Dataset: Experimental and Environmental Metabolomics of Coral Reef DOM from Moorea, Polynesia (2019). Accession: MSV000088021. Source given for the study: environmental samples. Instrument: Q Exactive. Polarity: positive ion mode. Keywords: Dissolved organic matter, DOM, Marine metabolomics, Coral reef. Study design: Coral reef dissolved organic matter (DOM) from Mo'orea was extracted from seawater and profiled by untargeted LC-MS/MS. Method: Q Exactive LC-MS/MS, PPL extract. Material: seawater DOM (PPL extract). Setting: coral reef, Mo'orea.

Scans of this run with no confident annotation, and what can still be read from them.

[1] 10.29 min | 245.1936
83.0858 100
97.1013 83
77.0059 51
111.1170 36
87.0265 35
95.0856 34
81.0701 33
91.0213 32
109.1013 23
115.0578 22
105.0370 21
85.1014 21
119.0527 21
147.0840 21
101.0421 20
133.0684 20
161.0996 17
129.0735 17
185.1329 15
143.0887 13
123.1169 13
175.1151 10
Ranked ion formulas (unconfirmed): C14H29OS+, score 0.59. The first would be C14H28OS as [M+H]+. If C14H29OS+: main product ions: 175.1151 C9H19OS+, 161.0996 C8H17OS+, 147.0840 C7H15OS+, 143.0887 C8H15S+, 133.0684 C6H13OS+, 129.0735 C7H13S+, 123.1169 C9H15+, 119.0527 C5H11OS+, 115.0578 C6H11S+, 111.1170 C8H15+, 109.1013 C8H13+, 105.0370 C4H9OS+, 101.0421 C5H9S+, 97.1013 C7H13+, 95.0856 C7H11+, 91.0213 C3H7OS+, 87.0265 C4H7S+, 85.1014 C6H13+, 83.0858 C6H11+, 81.0701 C6H9+, 77.0059 C2H5OS+. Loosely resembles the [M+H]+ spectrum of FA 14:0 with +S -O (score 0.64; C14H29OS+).

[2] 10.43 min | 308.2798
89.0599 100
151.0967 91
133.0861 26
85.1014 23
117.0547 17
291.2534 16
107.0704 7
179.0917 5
[M+NH4]+ of C16H34O4; a weak lead is 2-[2-(2-decoxyethoxy)ethoxy]ethanol, CCCCCCCCCCOCCOCCOCCO or something close to it. Likely class: Organooxygen compounds.
Peak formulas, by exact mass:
- 85.1014 C6H13+
- 107.0704 C4H11O3+
- 117.0547 C5H9O3+
- 151.0967 C6H15O4+
- 291.2534 C16H35O4+ (loss of NH3)
Candidates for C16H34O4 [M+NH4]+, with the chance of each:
- 2-[2-(2-decoxyethoxy)ethoxy]ethanol, CCCCCCCCCCOCCOCCOCCO 0.56
- 2-[2-[2-(8-methylnonoxy)ethoxy]ethoxy]ethanol, CC(C)CCCCCCCOCCOCCOCCO 0.11
- other 0.33

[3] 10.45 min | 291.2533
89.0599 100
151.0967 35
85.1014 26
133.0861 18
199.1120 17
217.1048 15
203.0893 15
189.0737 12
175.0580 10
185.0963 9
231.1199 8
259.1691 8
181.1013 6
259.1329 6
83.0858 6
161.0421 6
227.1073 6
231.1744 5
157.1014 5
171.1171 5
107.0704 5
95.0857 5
[M+H]+ of C16H34O4; a weak lead is 2-[2-(2-decoxyethoxy)ethoxy]ethanol, CCCCCCCCCCOCCOCCOCCO or something close to it. Likely class: Organooxygen compounds.
Peak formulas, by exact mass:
- 83.0858 C6H11+
- 85.1014 C6H13+
- 95.0857 C7H11+
- 107.0704 C4H11O3+
- 151.0967 C6H15O4+
Candidates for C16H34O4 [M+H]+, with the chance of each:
- 2-[2-(2-decoxyethoxy)ethoxy]ethanol, CCCCCCCCCCOCCOCCOCCO 0.51
- 2-[2-[2-(8-methylnonoxy)ethoxy]ethoxy]ethanol, CC(C)CCCCCCCOCCOCCOCCO 0.07
- 2-[2-[2-(3-methylnonoxy)ethoxy]ethoxy]ethanol, CCCCCCC(C)CCOCCOCCOCCO 0.03
- 2-[2-[2-(7-methylnonoxy)ethoxy]ethoxy]ethanol, CCC(C)CCCCCCOCCOCCOCCO 0.03
- other 0.36

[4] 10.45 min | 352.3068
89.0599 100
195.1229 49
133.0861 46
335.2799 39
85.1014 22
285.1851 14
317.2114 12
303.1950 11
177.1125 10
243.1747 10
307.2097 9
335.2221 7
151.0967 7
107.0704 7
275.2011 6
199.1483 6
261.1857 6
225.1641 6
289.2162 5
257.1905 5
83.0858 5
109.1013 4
Neutral losses: NH3 to 335.2799. By mass alone: 151.0967 C6H15O4+, 133.0861 C6H13O3+, 107.0704 C4H11O3+, 89.0599 C4H9O2+, 85.1014 C6H13+.

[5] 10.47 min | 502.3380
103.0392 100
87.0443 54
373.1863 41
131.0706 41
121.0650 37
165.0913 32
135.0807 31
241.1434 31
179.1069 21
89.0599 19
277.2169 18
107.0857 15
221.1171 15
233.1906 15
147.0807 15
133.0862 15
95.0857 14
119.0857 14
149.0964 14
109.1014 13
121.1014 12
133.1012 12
Tentatively CC(C)(C)CC(C)(C)c1ccc(OCCOCCOCCOCCOCCOCC(=O)O)cc1 (C26H44O8, [M+NH4]+).
Peak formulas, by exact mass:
- 87.0443 C4H7O2+
- 89.0599 C4H9O2+
- 95.0857 C7H11+
- 103.0392 C4H7O3+
- 107.0857 C8H11+
- 109.1014 C8H13+
- 119.0857 C9H11+
- 121.0650 C8H9O+
- 121.1014 C9H13+
- 131.0706 C6H11O3+
- 133.0862 C6H13O3+
- 133.1012 C10H13+
- 135.0807 C9H11O+
- 147.0807 C10H11O+
- 149.0964 C10H13O+
- 165.0913 C10H13O2+
- 179.1069 C11H15O2+
- 221.1171 C13H17O3+
- 233.1906 C16H25O+
- 241.1434 C13H21O4+
- 277.2169 C18H29O2+
- 373.1863 C18H29O8+
Candidates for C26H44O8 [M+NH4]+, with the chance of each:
- CC(C)(C)CC(C)(C)c1ccc(OCCOCCOCCOCCOCCOCC(=O)O)cc1 0.56
- CCCCCCCCc1ccc(OCCOCCOCCOCCOCCOCC(=O)O)cc1 0.12
- CCCCCC(C)(C)c1ccc(OCCOCCOCCOCCOCCOCC(=O)O)cc1 0.03
- other 0.29

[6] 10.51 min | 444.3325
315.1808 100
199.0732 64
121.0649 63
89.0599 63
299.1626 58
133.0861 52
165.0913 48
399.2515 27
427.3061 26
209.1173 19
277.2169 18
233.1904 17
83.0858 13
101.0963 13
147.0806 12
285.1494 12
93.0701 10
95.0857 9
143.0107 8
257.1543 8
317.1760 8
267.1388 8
[M+NH4]+ of C24H42O6; a weak lead is CC(C)(C)CC(C)(C)c1ccc(OCCOCCOCCOCCOCCO)cc1 or something close to it. Likely class: Benzene and substituted derivatives.
Peak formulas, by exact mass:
- 83.0858 C6H11+
- 93.0701 C7H9+
- 95.0857 C7H11+
- 101.0963 C6H13O+
- 121.0649 C8H9O+
- 147.0806 C10H11O+
- 165.0913 C10H13O2+
- 209.1173 C12H17O3+
- 233.1904 C16H25O+
- 315.1808 C16H27O6+
- 427.3061 C24H43O6+ (loss of NH3)
Candidates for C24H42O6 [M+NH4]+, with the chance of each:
- CC(C)(C)CC(C)(C)c1ccc(OCCOCCOCCOCCOCCO)cc1 0.35
- other 0.65

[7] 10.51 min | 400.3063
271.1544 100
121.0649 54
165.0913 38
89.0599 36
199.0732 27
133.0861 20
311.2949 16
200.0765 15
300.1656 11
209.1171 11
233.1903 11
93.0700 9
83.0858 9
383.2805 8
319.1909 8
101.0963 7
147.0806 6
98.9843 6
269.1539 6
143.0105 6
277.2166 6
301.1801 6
[M+NH4]+ of C22H38O5; a weak lead is Triton X-45(n=4), CC(C)(C)CC(C)(C)c1ccc(OCCOCCOCCOCCO)cc1 or something close to it.
Peak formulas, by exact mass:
- 83.0858 C6H11+
- 93.0700 C7H9+
- 101.0963 C6H13O+
- 121.0649 C8H9O+
- 147.0806 C10H11O+
- 165.0913 C10H13O2+
- 209.1171 C12H17O3+
- 271.1544 C14H23O5+
- 311.2949 C20H39O2+ (loss of C2H3NO3)
- 383.2805 C22H39O5+ (loss of NH3)
Candidates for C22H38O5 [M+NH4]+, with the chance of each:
- Triton X-45(n=4), CC(C)(C)CC(C)(C)c1ccc(OCCOCCOCCOCCO)cc1 0.35
- other 0.65

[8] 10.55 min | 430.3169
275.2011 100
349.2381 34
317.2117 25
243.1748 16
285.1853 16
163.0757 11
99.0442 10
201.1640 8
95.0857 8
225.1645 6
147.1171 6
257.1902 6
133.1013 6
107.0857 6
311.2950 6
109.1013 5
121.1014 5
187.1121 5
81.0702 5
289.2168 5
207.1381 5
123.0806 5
Composition C23H44NO6+; not identified further. A better scan would help confirm this.

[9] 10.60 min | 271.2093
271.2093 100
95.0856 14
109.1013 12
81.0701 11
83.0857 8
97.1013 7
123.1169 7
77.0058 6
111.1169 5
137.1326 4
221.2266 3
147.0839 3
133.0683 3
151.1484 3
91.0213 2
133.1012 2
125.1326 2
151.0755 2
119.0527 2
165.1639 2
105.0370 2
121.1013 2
Likely formula C16H30OS ([M+H]+, ion C16H31OS+).
Peak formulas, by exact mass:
- 77.0058 C2H5OS+
- 81.0701 C6H9+
- 83.0857 C6H11+
- 91.0213 C3H7OS+
- 95.0856 C7H11+
- 97.1013 C7H13+
- 105.0370 C4H9OS+
- 109.1013 C8H13+
- 111.1169 C8H15+
- 119.0527 C5H11OS+
- 121.1013 C9H13+
- 123.1169 C9H15+
- 125.1326 C9H17+
- 133.0683 C6H13OS+
- 133.1012 C10H13+
- 137.1326 C10H17+
- 147.0839 C7H15OS+
- 151.1484 C11H19+
- 165.1639 C12H21+
- 221.2266 C16H29+ (loss of H2OS)
- 271.2093 C16H31OS+ precursor

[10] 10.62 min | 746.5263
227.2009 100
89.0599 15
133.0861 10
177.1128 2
[M+NH4]+ of C36H72O14; probably CCCCCCCCCCCC(=O)OCCOCCOCCOCCOCCOCCOCCOCCOCCOCCOCCOCCO or a near isomer. Likely class: Fatty Acyls.
Peak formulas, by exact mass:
- 89.0599 C4H9O2+
- 133.0861 C6H13O3+
- 227.2009 C14H27O2+
Candidates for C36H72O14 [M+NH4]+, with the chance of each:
- CCCCCCCCCCCC(=O)OCCOCCOCCOCCOCCOCCOCCOCCOCCOCCOCCOCCO 0.70
- other 0.30

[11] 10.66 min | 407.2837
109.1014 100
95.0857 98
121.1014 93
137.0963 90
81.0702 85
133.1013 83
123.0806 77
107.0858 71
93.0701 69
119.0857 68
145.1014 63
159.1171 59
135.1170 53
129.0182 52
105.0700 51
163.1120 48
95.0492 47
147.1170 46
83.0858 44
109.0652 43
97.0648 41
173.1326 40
Tentative composition C20H40NO7+. The selected precursor is its M+1 isotope peak.

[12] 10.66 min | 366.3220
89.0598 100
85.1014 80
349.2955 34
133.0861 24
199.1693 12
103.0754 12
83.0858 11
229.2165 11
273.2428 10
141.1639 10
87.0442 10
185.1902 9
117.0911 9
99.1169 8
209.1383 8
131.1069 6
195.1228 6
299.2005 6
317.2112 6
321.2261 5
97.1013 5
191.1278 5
Neutral losses: NH3 to 349.2955. By mass alone: 141.1639 C10H21+, 133.0861 C6H13O3+, 131.1069 C7H15O2+, 117.0911 C6H13O2+, 103.0754 C5H11O2+, 99.1169 C7H15+, 89.0598 C4H9O2+, 87.0442 C4H7O2+, 85.1014 C6H13+, 83.0858 C6H11+.

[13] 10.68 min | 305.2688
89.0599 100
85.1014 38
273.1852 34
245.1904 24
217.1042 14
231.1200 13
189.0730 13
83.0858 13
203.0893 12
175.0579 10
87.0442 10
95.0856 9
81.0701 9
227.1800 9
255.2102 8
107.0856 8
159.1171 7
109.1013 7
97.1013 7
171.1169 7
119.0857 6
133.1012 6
Tentative composition C17H37O4+.
Peak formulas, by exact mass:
- 81.0701 C6H9+
- 83.0858 C6H11+
- 85.1014 C6H13+
- 87.0442 C4H7O2+
- 95.0856 C7H11+
- 97.1013 C7H13+
- 107.0856 C8H11+
- 109.1013 C8H13+
- 119.0857 C9H11+
- 133.1012 C10H13+

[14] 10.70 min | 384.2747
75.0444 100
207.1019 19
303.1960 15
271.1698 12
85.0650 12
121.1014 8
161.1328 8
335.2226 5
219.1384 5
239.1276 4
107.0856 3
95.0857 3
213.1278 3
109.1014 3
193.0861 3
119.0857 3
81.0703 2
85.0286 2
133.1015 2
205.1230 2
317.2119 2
Likely formula C21H34O5 ([M+NH4]+, ion C21H38NO5+).
Peak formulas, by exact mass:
- 75.0444 C3H7O2+
- 85.0650 C5H9O+
- 121.1014 C9H13+
- 161.1328 C12H17+
- 207.1019 C12H15O3+
- 271.1698 C18H23O2+
- 303.1960 C19H27O3+ (loss of C2H11NO2)
- 335.2226 C20H31O4+ (loss of CH7NO)

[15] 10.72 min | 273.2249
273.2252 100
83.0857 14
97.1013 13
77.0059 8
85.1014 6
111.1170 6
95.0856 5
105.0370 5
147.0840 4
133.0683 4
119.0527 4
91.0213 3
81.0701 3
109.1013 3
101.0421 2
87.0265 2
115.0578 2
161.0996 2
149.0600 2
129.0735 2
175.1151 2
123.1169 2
Likely formula C16H32OS ([M+H]+, ion C16H33OS+).
Peak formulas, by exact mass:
- 77.0059 C2H5OS+
- 81.0701 C6H9+
- 83.0857 C6H11+
- 85.1014 C6H13+
- 87.0265 C4H7S+
- 91.0213 C3H7OS+
- 95.0856 C7H11+
- 97.1013 C7H13+
- 101.0421 C5H9S+
- 105.0370 C4H9OS+
- 109.1013 C8H13+
- 111.1170 C8H15+
- 115.0578 C6H11S+
- 119.0527 C5H11OS+
- 123.1169 C9H15+
- 129.0735 C7H13S+
- 133.0683 C6H13OS+
- 147.0840 C7H15OS+
- 161.0996 C8H17OS+
- 175.1151 C9H19OS+ (loss of C7H14)
- 273.2252 C16H33OS+ precursor

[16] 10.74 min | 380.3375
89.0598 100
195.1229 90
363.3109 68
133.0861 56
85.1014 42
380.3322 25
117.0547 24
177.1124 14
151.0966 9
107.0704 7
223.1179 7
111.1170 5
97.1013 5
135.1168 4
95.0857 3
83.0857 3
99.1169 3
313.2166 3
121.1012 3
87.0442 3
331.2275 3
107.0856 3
[M+NH4]+ of C20H42O5; probably 3,6,9,12-Tetraoxatetracosan-1-ol, CCCCCCCCCCCCOCCOCCOCCOCCO or a near isomer. Likely class: Organooxygen compounds.
Peak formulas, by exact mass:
- 85.1014 C6H13+
- 97.1013 C7H13+
- 107.0704 C4H11O3+
- 111.1170 C8H15+
- 117.0547 C5H9O3+
- 135.1168 C10H15+
- 151.0966 C6H15O4+
- 195.1229 C8H19O5+
- 363.3109 C20H43O5+ (loss of NH3)
Candidates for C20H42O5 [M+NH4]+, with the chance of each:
- 3,6,9,12-Tetraoxatetracosan-1-ol, CCCCCCCCCCCCOCCOCCOCCOCCO 0.82
- 2-[2-[2-[2-(3-methylundecoxy)ethoxy]ethoxy]ethoxy]ethanol, CCCCCCCCC(C)CCOCCOCCOCCOCCO 0.06
- other 0.12

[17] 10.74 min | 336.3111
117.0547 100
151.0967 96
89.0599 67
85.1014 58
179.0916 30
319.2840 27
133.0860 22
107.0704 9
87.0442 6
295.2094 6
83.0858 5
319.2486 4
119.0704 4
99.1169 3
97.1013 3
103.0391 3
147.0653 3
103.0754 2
[M+NH4]+ of C18H38O4; a weak lead is Triethylene Glycol Monododecyl Ether, CCCCCCCCCCCCOCCOCCOCCO or something close to it. Likely class: Organooxygen compounds.
Peak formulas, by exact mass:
- 83.0858 C6H11+
- 85.1014 C6H13+
- 87.0442 C4H7O2+
- 107.0704 C4H11O3+
- 117.0547 C5H9O3+
- 151.0967 C6H15O4+
- 319.2840 C18H39O4+ (loss of NH3)
Candidates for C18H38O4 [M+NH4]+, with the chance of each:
- Triethylene Glycol Monododecyl Ether, CCCCCCCCCCCCOCCOCCOCCO 0.68
- 2-[2-[2-(9-methylundecoxy)ethoxy]ethoxy]ethanol, CCC(C)CCCCCCCCOCCOCCOCCO 0.04
- other 0.28

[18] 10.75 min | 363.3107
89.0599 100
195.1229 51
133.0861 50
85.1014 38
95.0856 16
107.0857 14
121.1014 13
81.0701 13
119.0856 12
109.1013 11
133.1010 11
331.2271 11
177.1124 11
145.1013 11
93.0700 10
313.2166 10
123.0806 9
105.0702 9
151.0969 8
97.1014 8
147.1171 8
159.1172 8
[M+H]+ of C20H42O5; a weak lead is 3,6,9,12-Tetraoxatetracosan-1-ol, CCCCCCCCCCCCOCCOCCOCCOCCO or something close to it. Likely class: Organooxygen compounds.
Peak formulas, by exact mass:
- 81.0701 C6H9+
- 85.1014 C6H13+
- 93.0700 C7H9+
- 95.0856 C7H11+
- 97.1014 C7H13+
- 105.0702 C8H9+
- 107.0857 C8H11+
- 109.1013 C8H13+
- 119.0856 C9H11+
- 121.1014 C9H13+
- 123.0806 C8H11O+
- 133.1010 C10H13+
- 145.1013 C11H13+
- 147.1171 C11H15+
- 151.0969 C6H15O4+
- 159.1172 C12H15+
- 195.1229 C8H19O5+
Candidates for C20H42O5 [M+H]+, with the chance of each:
- 3,6,9,12-Tetraoxatetracosan-1-ol, CCCCCCCCCCCCOCCOCCOCCOCCO 0.29
- 2-[2-[2-[2-(3-methylundecoxy)ethoxy]ethoxy]ethoxy]ethanol, CCCCCCCCC(C)CCOCCOCCOCCOCCO 0.03
- other 0.68

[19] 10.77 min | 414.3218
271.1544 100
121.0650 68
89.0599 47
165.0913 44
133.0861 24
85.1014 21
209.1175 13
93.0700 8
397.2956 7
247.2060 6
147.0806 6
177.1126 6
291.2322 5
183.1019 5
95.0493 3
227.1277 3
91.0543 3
Likely formula C23H40O5 ([M+NH4]+, ion C23H44NO5+).
Peak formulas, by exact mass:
- 85.1014 C6H13+
- 93.0700 C7H9+
- 121.0650 C8H9O+
- 147.0806 C10H11O+
- 165.0913 C10H13O2+
- 183.1019 C10H15O3+
- 209.1175 C12H17O3+
- 271.1544 C14H23O5+
- 397.2956 C23H41O5+ (loss of NH3)
Candidates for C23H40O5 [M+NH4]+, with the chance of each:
- CCCCCCC(C)(C)c1ccc(OCCOCCOCCOCCO)cc1 0.30
- other 0.70

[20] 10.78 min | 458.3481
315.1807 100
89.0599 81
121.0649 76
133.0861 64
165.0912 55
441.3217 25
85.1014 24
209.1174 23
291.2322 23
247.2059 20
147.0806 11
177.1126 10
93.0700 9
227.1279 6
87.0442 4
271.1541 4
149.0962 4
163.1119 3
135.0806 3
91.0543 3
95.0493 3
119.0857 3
[M+NH4]+ of C25H44O6; a weak lead is CCCCCCCCCc1ccc(OCCOCCOCCOCCOCCO)cc1 or something close to it. Likely class: Benzene and substituted derivatives.
Peak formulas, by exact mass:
- 85.1014 C6H13+
- 87.0442 C4H7O2+
- 93.0700 C7H9+
- 121.0649 C8H9O+
- 147.0806 C10H11O+
- 165.0912 C10H13O2+
- 209.1174 C12H17O3+
- 227.1279 C12H19O4+
- 247.2059 C17H27O+
- 315.1807 C16H27O6+
- 441.3217 C25H45O6+ (loss of NH3)
Candidates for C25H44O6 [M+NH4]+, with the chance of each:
- CCCCCCC(C)(C)c1ccc(OCCOCCOCCOCCOCCO)cc1 0.28
- CCCCCCCCCc1ccc(OCCOCCOCCOCCOCCO)cc1 0.14
- other 0.58

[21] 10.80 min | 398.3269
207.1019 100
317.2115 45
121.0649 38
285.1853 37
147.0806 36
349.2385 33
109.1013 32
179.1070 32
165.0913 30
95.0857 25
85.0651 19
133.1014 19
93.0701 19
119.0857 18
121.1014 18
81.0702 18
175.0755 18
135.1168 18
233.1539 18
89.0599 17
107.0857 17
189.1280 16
Likely formula C23H40O4 ([M+NH4]+, ion C23H44NO4+). A better scan would help confirm this.
Peak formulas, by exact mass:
- 81.0702 C6H9+
- 85.0651 C5H9O+
- 93.0701 C7H9+
- 95.0857 C7H11+
- 107.0857 C8H11+
- 109.1013 C8H13+
- 119.0857 C9H11+
- 121.0649 C8H9O+
- 121.1014 C9H13+
- 133.1014 C10H13+
- 135.1168 C10H15+
- 147.0806 C10H11O+
- 165.0913 C10H13O2+
- 175.0755 C11H11O2+
- 179.1070 C11H15O2+
- 189.1280 C13H17O+
- 207.1019 C12H15O3+

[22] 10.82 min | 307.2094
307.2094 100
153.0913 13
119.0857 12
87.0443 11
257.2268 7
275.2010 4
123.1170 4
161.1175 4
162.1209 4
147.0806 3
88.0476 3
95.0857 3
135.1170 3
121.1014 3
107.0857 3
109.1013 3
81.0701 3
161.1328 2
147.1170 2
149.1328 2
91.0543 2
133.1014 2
By mass alone: 161.1328 C12H17+, 149.1328 C11H17+, 147.1170 C11H15+, 135.1170 C10H15+, 133.1014 C10H13+, 123.1170 C9H15+, 121.1014 C9H13+, 119.0857 C9H11+, 109.1013 C8H13+, 107.0857 C8H11+, 95.0857 C7H11+, 91.0543 C7H7+, 87.0443 C4H7O2+, 81.0701 C6H9+.
